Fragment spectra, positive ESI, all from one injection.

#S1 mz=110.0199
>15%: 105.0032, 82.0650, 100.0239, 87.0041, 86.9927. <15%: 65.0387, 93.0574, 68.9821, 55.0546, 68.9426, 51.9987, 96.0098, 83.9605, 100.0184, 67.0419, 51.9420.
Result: Small ions: 65.0387 C5H5+. No confident formula. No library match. tR 431 s.

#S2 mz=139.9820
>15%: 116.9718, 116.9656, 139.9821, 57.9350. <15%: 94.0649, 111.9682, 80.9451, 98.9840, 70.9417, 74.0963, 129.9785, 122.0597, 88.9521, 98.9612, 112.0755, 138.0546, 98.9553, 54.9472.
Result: Likely inorganic or metal-containing ion. tR 435 s.

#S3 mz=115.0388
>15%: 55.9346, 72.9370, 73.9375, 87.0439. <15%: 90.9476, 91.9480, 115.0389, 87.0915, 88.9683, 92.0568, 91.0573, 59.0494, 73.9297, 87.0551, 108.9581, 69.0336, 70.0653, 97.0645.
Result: Ion formula C5H7O3+; adduct and structure open. This scan alone may not settle the call. Much of the strong signal is not assigned to this ion. tR 436 s.

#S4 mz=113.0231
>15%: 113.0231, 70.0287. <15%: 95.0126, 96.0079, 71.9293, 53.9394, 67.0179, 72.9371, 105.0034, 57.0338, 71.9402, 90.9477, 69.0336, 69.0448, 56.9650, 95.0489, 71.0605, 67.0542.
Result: Mass differences fit H2O to 95.0126, CO2 to 69.0336, CH2O2 to 67.0179. Small ions: 95.0126 C5H3O2+, 69.0336 C4H5O+, 67.0179 C4H3O+, 57.0338 C3H5O+. No confident formula. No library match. tR 423 s.

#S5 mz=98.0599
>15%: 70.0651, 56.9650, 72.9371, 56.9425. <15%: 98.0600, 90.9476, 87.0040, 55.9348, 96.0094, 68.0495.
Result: Likely Proline, O=C(O)C1CCCN1 (C5H9NO2, [M+H-H2O]+). tR 445 s.
Peaks: 98.0600: C5H8NO+ precursor; 70.0651: C4H8N+ pyrrolinium (proline/pyrrolidine immonium)
Candidates for C5H9NO2 [M+H-H2O]+, with the chance of each: 0.86 Proline, O=C(O)C1CCCN1; 0.14 none of these

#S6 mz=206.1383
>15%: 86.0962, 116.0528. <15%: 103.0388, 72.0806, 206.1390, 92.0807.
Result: C9H20NO4+; most likely C9H19NO4 as [M+H]+. No structure assigned. Likely class: Carboxylic acids and derivatives. tR 444 s.
Peaks: 206.1390: C9H20NO4+ precursor; 103.0388: C4H7O3+; 86.0962: C5H12N+; 72.0806: C4H10N+

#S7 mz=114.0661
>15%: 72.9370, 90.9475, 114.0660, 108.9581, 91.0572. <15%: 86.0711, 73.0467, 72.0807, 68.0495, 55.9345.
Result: Tentative composition C4H8N3O+. May be an in-source fragment. Much of the strong signal is not assigned to this ion. tR 422 s.

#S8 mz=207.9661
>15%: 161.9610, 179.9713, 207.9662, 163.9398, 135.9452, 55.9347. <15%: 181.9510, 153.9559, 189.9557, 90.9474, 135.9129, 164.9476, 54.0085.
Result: Likely inorganic or metal-containing ion. tR 421 s.

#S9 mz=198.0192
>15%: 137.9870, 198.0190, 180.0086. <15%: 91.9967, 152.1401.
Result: Tentative composition C5H10Cl2N3O+. tR 440 s.
Peaks: 198.0190: C5H10Cl2N3O+ precursor; 180.0086: C5H8Cl2N3+ (H2O lost); 137.9870: C4H6Cl2N+ (CH4N2O lost)
Candidates for C5H9Cl2N3O [M+H]+, with the chance of each: 0.27 [(E)-2,3-dichlorobutylideneamino]urea, CC(Cl)C(Cl)C=NNC(N)=O; 0.06 [(E)-1,1-dichlorobutan-2-ylideneamino]urea, CCC(=NNC(N)=O)C(Cl)Cl; 0.03 [(E)-3,4-dichlorobutan-2-ylideneamino]urea, CC(=NNC(N)=O)C(Cl)CCl; 0.64 none of these

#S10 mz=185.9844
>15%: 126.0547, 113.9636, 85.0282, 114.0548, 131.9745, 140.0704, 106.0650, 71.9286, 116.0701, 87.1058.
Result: No confident formula. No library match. tR 433 s.

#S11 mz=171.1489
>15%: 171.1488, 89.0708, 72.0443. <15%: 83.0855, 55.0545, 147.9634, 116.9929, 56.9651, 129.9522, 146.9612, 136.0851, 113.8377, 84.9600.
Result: C9H19N2O+; most likely C9H18N2O as [M+H]+. No structure assigned. tR 435 s.
Peaks: 171.1488: C9H19N2O+ precursor; 89.0708: C3H9N2O+ (C6H10 lost); 83.0855: C6H11+ (C3H8N2O lost); 72.0443: C3H6NO+ (C6H13N lost); 55.0545: C4H7+
Candidates for C9H18N2O [M+H]+, with the chance of each: 0.28 3-Cyclohexyl-1,1-dimethylurea, CN(C)C(=O)NC1CCCCC1; 0.72 none of these

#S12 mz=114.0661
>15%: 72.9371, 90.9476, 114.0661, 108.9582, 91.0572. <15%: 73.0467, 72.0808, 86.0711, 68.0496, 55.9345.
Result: Tentative composition C4H8N3O+. This spectrum alone may not be enough to confirm it. Much of the strong signal is not assigned to this ion. tR 430 s.

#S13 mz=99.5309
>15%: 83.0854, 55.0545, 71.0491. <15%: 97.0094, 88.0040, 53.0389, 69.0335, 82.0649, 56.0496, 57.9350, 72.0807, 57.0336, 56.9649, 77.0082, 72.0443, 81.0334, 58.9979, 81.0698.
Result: No confident formula. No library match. tR 437 s.

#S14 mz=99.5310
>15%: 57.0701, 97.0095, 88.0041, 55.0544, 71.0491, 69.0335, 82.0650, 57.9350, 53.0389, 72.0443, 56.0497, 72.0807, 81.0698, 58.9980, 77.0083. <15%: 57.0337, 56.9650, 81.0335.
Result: No confident formula. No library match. tR 430 s.

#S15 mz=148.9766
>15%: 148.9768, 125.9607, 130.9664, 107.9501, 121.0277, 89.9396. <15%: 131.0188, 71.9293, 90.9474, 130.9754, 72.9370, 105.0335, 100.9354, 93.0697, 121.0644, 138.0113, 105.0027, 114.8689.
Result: Likely inorganic or metal-containing ion. tR 422 s.

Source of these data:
Organism: Homo sapiens
Method: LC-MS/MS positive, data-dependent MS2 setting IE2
Material: serum (reference material SRM 909c)
Dataset: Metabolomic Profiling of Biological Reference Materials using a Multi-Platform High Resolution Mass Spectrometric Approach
